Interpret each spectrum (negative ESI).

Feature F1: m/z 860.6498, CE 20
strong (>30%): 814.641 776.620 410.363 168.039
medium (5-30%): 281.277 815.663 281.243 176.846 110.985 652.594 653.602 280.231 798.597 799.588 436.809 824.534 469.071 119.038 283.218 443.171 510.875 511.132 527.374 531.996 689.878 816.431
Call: Ion formula probably C47H90NO12-. Observed at 4.9 min.

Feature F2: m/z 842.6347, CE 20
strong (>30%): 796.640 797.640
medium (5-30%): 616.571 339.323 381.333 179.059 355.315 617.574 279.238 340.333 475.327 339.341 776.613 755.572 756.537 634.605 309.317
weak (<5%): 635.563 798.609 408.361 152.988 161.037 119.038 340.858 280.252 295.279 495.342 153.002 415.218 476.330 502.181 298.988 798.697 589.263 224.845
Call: The ion is C47H88NO11-. Observed at 5.0 min.

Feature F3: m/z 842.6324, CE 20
strong (>30%): 796.629 [C46H86NO9- loss of CH2O2] 797.632
medium (5-30%): 798.631 617.574 [C37H77O6-] 616.572 476.325 [C24H46NO8-] 755.553 [C42H77NO10-•] 279.232 [C18H31O2-] 776.603 [C46H82NO8- loss of CH6O3] 339.325 [C22H43O2-] 635.569 796.797 152.998 179.057 119.033 340.332 544.153
weak (<5%): 158.966 475.327 [C25H47O8-] 796.509 337.310 756.547 488.585 757.535 354.324 143.035 381.343 436.966 757.582 237.208 278.196 511.100 840.641 380.378 754.566 362.345
Call: The ion is C47H88NO11-. Likely class: Sphingolipids. This scan alone may not settle the call. Observed at 5.0 min.

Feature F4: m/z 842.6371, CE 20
strong (>30%): 796.631 [C46H86NO9- loss of CH2O2] 797.636 [C46H87NO9-•]
medium (5-30%): 616.574 339.333 755.544 634.582 798.633 617.565 [C44H73O-] 279.234 [C18H31O2-] 119.040 277.221 339.311 152.997 476.325 [C24H46NO8-]
weak (<5%): 756.566 [C42H78NO10- loss of C5H10O] 179.060 777.749 618.578 309.316 179.047 493.314 144.044 119.030 589.579 636.582 649.484 754.559 355.325 113.021 279.249 280.229 776.602
Call: The ion is C47H88NO11-. Likely class: Sphingolipids. This scan alone may not settle the call. Observed at 5.0 min.

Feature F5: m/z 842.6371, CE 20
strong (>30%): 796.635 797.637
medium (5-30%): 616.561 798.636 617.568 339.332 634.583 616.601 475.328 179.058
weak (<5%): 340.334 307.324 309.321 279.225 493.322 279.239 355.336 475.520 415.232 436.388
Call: The ion is C47H88NO11-. This scan alone may not settle the call. Observed at 5.0 min.

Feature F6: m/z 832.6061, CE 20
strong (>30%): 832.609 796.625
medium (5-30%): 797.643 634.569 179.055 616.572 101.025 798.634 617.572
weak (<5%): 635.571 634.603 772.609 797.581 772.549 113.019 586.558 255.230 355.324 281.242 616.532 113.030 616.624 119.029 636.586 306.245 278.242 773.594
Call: Neutral losses: HCl to 796.625. Observed at 5.0 min.

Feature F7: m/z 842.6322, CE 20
strong (>30%): 796.632 [C46H86NO9- loss of CH2O2] 797.631
medium (5-30%): 616.564 798.638 339.325 [C22H43O2-] 617.566 634.585
weak (<5%): 755.563 [C43H79O10- loss of C4H9NO] 797.694 179.051 152.996 475.339 143.041 635.587 278.228 475.313 119.027 797.795
Call: The ion is C47H88NO11-. Likely class: Sphingolipids. This scan alone may not settle the call. Observed at 5.0 min.

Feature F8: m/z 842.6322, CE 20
strong (>30%): 796.626 [C46H86NO9- loss of CH2O2] 797.639 [C46H87NO9-•]
medium (5-30%): 616.564 339.332 617.565 [C44H73O-] 101.022 798.647 [C46H88NO9- loss of CO2] 634.580 [C40H76NO4-] 179.053 755.555
weak (<5%): 635.552 237.208 152.995 119.032 143.033 113.026 355.318 493.349 635.609 636.595 309.313 409.355 475.314 757.366 784.572 306.237 339.422 586.589 476.336 494.317
Call: The ion is C47H88NO11-. Likely class: Sphingolipids. This scan alone may not settle the call. Observed at 5.0 min.

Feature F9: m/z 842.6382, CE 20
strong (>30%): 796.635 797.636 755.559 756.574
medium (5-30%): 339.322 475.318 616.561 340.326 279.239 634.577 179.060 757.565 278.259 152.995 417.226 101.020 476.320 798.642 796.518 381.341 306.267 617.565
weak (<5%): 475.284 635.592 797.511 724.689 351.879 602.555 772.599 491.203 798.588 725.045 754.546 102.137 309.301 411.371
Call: The ion is C47H88NO11-. This scan alone may not settle the call. Observed at 5.1 min.

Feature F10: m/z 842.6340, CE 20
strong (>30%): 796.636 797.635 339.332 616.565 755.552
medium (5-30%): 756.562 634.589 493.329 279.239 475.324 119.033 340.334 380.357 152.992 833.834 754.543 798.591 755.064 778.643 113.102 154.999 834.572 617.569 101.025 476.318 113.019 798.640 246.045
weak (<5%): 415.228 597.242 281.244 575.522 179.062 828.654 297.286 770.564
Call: The ion is C47H88NO11-. This scan alone may not settle the call. Observed at 5.1 min.

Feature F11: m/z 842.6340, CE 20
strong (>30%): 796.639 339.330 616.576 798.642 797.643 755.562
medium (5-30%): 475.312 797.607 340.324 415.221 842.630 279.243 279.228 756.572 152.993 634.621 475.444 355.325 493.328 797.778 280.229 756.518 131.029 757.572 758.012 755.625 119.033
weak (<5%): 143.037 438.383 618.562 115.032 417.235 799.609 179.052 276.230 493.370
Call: The ion is C47H88NO11-. This scan alone may not settle the call. Observed at 5.1 min.

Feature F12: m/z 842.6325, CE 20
strong (>30%): 796.623 339.328 [C22H43O2-] 755.552 [C42H77NO10-•] 756.561 [C42H78NO10- loss of C5H10O] 616.563 798.633 755.598
medium (5-30%): 797.645 493.338 [C25H49O9-] 475.312 279.219 [C14H31O5-] 797.605 [C45H83NO10-•] 171.013 476.333 634.590 618.634 745.224 758.571 [C46H78O8-•] 754.541 340.339 436.395 [C31H50N-] 618.562 617.637 278.250 538.042 635.569 137.022 380.354 [C24H46NO2-] 415.240 354.343 370.279 760.626 796.553 152.993 255.220 278.200
Call: The ion is C47H88NO11-. Likely class: Sphingolipids. This scan alone may not settle the call. Observed at 5.1 min.

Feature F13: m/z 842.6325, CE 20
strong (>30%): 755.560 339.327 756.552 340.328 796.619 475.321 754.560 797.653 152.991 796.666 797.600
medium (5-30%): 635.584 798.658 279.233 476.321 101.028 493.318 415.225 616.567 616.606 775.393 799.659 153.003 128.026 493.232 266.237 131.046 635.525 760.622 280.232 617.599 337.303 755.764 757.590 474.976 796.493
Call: The ion is C47H88NO11-. This scan alone may not settle the call. Observed at 5.1 min.

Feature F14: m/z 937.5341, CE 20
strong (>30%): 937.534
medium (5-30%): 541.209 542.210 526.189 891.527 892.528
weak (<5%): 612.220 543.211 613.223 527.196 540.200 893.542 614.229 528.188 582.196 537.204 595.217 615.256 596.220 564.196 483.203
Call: Neutral losses: CO2 to 893.542, CH2O2 to 891.527. Observed at 5.2 min.

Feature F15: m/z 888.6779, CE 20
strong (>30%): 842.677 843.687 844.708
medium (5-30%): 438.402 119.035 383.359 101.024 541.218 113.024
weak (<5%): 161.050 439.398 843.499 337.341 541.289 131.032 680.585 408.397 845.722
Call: The ion is C49H94NO12-. This scan alone may not settle the call. Observed at 5.3 min.

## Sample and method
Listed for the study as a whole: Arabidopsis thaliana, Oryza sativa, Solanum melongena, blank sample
Instrument: Waters XEVO-G2QTOF
Dataset: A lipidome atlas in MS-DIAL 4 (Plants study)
